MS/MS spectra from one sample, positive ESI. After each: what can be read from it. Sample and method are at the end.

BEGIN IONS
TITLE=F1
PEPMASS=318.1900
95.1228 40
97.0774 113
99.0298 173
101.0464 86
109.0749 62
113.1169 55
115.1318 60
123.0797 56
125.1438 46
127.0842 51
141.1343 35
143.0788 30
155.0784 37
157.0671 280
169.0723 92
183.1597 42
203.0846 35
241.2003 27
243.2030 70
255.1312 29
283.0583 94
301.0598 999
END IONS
Composition C15H28NO6+; not identified further. A better scan would help confirm this. Much of the strong signal is not assigned to this ion. It comes off at 7.2 min.

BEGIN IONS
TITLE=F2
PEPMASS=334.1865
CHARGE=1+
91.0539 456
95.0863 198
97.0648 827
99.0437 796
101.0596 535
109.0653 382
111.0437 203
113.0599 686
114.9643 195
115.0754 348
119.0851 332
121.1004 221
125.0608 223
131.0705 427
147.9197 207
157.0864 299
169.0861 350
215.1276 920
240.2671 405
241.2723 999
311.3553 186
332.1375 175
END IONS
Likely formula C15H24O7 ([M+NH4]+, ion C15H28NO7+). A better scan would help confirm this. Estimated probability 0.75. It comes off at 7.3 min.
Assigned peaks: 91.0539 = C7H7+; 95.0863 = C7H11+; 97.0648 = C6H9O+; 99.0437 = C5H7O2+; 101.0596 = C5H9O2+; 109.0653 = C7H9O+; 111.0437 = C6H7O2+; 113.0599 = C6H9O2+; 115.0754 = C6H11O2+; 119.0851 = C9H11+; 121.1004 = C9H13+; 125.0608 = C7H9O2+; 131.0705 = C6H11O3+; 157.0864 = C8H13O3+; 169.0861 = C9H13O3+; 215.1276 = C11H19O4+

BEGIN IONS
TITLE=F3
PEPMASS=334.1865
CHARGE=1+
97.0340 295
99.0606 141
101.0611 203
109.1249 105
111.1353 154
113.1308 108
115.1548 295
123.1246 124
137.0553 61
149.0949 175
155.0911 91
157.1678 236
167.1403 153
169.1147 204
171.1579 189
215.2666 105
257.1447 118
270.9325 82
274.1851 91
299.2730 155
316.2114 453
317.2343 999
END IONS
Composition C15H28NO7+; not identified further. A better scan would help confirm this. Much of the strong signal is not assigned to this ion. It comes off at 7.3 min.

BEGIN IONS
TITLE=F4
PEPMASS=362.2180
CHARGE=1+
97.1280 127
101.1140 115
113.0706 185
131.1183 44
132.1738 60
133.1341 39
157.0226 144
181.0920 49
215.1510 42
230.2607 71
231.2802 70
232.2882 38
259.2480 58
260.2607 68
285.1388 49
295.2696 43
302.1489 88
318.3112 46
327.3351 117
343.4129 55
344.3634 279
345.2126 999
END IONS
Tentative composition C17H32NO7+. A better scan would help confirm this. It comes off at 7.3 min.

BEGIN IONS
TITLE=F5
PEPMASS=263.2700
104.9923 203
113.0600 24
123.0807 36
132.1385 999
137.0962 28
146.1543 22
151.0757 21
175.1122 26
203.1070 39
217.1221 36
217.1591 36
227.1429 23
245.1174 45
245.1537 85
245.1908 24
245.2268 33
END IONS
Tentative composition C14H35N2O2+. Estimated probability 0.74. It comes off at 7.4 min.
Assigned peaks: 132.1385 = C7H18NO+

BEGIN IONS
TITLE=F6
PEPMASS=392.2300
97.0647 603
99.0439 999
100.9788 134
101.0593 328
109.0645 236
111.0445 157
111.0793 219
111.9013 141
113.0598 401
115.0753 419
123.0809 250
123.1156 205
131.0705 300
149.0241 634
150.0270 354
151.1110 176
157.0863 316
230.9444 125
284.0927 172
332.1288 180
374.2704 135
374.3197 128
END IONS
Low-mass fragments fit 157.0863 C8H13O3+, 131.0705 C6H11O3+, 123.0809 C8H11O+, 115.0753 C6H11O2+, 113.0598 C6H9O2+, 111.0445 C6H7O2+, 109.0645 C7H9O+, 101.0593 C5H9O2+, 99.0439 C5H7O2+, 97.0647 C6H9O+. It comes off at 7.4 min.

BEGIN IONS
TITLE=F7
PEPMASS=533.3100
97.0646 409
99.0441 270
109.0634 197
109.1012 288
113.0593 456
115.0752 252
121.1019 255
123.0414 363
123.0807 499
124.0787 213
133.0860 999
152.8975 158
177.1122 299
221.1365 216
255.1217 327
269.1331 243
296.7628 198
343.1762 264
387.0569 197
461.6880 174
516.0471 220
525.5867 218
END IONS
Tentative composition C30H45O8+. A better scan would help confirm this. Estimated probability 0.62. It comes off at 7.4 min.
Assigned peaks: 97.0646 = C6H9O+; 99.0441 = C5H7O2+; 109.1012 = C8H13+; 113.0593 = C6H9O2+; 115.0752 = C6H11O2+; 121.1019 = C9H13+; 123.0807 = C8H11O+; 269.1331 = C21H17+; 343.1762 = C17H27O7+

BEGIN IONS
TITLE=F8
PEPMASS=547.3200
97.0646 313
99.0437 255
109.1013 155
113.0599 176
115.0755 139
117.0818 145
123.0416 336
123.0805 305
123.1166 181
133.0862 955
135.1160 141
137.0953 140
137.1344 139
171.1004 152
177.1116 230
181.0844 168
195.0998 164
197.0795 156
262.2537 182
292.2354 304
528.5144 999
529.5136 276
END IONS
Low-mass fragments fit 133.0862 C6H13O3+, 123.1166 C9H15+, 123.0805 C8H11O+, 115.0755 C6H11O2+, 113.0599 C6H9O2+, 109.1013 C8H13+, 99.0437 C5H7O2+, 97.0646 C6H9O+. Possible markers: 133.0862 (polyethylene glycol unit). It comes off at 7.4 min.

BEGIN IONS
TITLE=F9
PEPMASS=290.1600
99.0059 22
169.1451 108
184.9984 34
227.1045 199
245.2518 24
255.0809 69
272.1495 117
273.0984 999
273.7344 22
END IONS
Composition C13H24NO6+; not identified further. A better scan would help confirm this. Much of the strong signal is not assigned to this ion. It comes off at 7.5 min.

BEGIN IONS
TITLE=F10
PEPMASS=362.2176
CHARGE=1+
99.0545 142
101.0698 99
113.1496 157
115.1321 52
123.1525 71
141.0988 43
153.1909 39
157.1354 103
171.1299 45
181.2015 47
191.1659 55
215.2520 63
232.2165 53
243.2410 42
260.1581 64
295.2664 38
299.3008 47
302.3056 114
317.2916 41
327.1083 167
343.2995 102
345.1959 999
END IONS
Composition C17H32NO7+; not identified further. A better scan would help confirm this. It comes off at 7.6 min.

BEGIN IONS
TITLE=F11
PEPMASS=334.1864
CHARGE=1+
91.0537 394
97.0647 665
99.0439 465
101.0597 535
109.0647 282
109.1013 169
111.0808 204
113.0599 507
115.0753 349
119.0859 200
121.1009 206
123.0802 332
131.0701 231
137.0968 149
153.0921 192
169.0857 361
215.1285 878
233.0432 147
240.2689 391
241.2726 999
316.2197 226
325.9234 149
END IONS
Likely formula C15H24O7 ([M+NH4]+, ion C15H28NO7+). A better scan would help confirm this. Estimated probability 0.71. It comes off at 7.6 min.
Assigned peaks: 91.0537 = C7H7+; 97.0647 = C6H9O+; 99.0439 = C5H7O2+; 101.0597 = C5H9O2+; 109.0647 = C7H9O+; 109.1013 = C8H13+; 111.0808 = C7H11O+; 113.0599 = C6H9O2+; 115.0753 = C6H11O2+; 119.0859 = C9H11+; 121.1009 = C9H13+; 123.0802 = C8H11O+; 131.0701 = C6H11O3+; 137.0968 = C9H13O+; 153.0921 = C9H13O2+; 169.0857 = C9H13O3+; 215.1285 = C11H19O4+

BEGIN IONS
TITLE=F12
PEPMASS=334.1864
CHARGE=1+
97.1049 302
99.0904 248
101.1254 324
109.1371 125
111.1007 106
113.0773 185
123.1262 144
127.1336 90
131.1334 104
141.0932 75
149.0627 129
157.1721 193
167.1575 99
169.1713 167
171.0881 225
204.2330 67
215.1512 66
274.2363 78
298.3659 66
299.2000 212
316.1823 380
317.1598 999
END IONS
Composition C15H28NO7+; not identified further. A better scan would help confirm this. Much of the strong signal is not assigned to this ion. It comes off at 7.6 min.

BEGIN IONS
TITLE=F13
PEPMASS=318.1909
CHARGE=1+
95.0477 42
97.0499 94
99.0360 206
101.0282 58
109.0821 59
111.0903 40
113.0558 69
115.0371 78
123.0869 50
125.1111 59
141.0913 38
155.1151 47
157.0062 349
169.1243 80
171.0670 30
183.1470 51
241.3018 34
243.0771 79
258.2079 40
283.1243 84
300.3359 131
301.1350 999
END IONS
Composition C15H28NO6+; not identified further. A better scan would help confirm this. Much of the strong signal is not assigned to this ion. It comes off at 7.6 min.

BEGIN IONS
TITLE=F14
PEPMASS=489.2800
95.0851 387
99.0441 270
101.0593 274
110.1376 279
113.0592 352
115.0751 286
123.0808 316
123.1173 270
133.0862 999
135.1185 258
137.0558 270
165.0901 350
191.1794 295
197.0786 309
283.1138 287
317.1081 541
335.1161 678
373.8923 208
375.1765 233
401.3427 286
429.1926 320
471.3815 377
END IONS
Low-mass fragments fit 133.0862 C6H13O3+, 123.1173 C9H15+, 123.0808 C8H11O+, 115.0751 C6H11O2+, 101.0593 C5H9O2+, 99.0441 C5H7O2+, 95.0851 C7H11+. Possible markers: 133.0862 (polyethylene glycol unit). It comes off at 7.6 min.

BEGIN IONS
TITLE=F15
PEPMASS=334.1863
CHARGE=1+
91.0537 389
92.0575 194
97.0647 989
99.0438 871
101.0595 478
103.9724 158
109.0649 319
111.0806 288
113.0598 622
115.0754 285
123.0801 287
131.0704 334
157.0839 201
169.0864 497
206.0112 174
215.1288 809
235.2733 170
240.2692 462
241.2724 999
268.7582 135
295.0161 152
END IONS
Likely formula C15H24O7 ([M+NH4]+, ion C15H28NO7+). A better scan would help confirm this. Estimated probability 0.75. It comes off at 7.7 min.
Assigned peaks: 91.0537 = C7H7+; 97.0647 = C6H9O+; 99.0438 = C5H7O2+; 101.0595 = C5H9O2+; 109.0649 = C7H9O+; 111.0806 = C7H11O+; 113.0598 = C6H9O2+; 115.0754 = C6H11O2+; 123.0801 = C8H11O+; 131.0704 = C6H11O3+; 169.0864 = C9H13O3+; 215.1288 = C11H19O4+

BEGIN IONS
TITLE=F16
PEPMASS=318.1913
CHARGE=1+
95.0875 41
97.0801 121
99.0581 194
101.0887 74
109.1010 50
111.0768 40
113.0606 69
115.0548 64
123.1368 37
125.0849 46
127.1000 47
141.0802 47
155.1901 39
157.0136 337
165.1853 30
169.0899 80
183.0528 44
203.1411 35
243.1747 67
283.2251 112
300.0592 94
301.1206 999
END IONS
Composition C15H28NO6+; not identified further. A better scan would help confirm this. Much of the strong signal is not assigned to this ion. It comes off at 7.8 min.

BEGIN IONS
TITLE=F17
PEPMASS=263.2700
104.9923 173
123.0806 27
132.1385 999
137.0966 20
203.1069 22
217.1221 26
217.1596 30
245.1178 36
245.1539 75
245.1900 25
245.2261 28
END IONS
Tentative composition C14H35N2O2+. Estimated probability 0.74. It comes off at 7.8 min.
Assigned peaks: 132.1385 = C7H18NO+

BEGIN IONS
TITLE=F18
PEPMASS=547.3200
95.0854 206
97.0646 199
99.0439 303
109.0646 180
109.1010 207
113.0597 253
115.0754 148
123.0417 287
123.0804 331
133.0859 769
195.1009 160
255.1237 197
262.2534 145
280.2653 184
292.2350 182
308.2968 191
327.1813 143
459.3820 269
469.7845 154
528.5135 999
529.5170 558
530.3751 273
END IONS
Low-mass fragments fit 133.0859 C6H13O3+, 123.0804 C8H11O+, 115.0754 C6H11O2+, 113.0597 C6H9O2+, 109.1010 C8H13+, 109.0646 C7H9O+, 99.0439 C5H7O2+, 97.0646 C6H9O+, 95.0854 C7H11+. Possible markers: 133.0859 (polyethylene glycol unit). It comes off at 7.8 min.

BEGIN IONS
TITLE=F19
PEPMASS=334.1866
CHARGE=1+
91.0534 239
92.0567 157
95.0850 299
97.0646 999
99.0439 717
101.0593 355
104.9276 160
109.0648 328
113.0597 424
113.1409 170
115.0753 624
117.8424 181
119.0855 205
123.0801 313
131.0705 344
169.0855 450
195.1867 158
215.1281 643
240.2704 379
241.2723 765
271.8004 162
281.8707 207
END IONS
Likely formula C15H24O7 ([M+NH4]+, ion C15H28NO7+). A better scan would help confirm this. Estimated probability 0.74. It comes off at 7.8 min.
Assigned peaks: 91.0534 = C7H7+; 95.0850 = C7H11+; 97.0646 = C6H9O+; 99.0439 = C5H7O2+; 101.0593 = C5H9O2+; 109.0648 = C7H9O+; 113.0597 = C6H9O2+; 115.0753 = C6H11O2+; 119.0855 = C9H11+; 123.0801 = C8H11O+; 131.0705 = C6H11O3+; 169.0855 = C9H13O3+; 215.1281 = C11H19O4+

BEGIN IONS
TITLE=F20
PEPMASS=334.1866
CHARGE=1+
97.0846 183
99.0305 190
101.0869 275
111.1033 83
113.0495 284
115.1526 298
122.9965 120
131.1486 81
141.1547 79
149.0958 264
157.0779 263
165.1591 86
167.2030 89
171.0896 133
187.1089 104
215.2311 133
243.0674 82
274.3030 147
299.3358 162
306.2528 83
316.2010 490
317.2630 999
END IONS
Composition C15H28NO7+; not identified further. A better scan would help confirm this. Much of the strong signal is not assigned to this ion. It comes off at 7.8 min.

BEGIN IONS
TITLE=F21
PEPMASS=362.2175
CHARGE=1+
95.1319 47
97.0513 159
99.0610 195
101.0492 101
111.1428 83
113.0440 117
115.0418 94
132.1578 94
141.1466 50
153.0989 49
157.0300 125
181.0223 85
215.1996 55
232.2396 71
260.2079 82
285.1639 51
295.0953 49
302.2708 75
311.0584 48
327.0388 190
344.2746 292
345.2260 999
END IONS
Composition C17H32NO7+; not identified further. A better scan would help confirm this. Much of the strong signal is not assigned to this ion. It comes off at 7.9 min.

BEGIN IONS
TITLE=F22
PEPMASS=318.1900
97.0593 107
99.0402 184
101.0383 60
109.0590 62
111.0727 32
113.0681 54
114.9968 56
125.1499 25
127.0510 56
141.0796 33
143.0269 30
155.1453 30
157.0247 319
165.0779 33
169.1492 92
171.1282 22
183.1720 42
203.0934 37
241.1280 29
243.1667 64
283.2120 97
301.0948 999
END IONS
Composition C15H28NO6+; not identified further. A better scan would help confirm this. Much of the strong signal is not assigned to this ion. It comes off at 7.9 min.

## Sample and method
MS platform: LTQ Velos ETD
Run type: blank
Method: LC-MS/MS lipidomics, positive mode
Dataset: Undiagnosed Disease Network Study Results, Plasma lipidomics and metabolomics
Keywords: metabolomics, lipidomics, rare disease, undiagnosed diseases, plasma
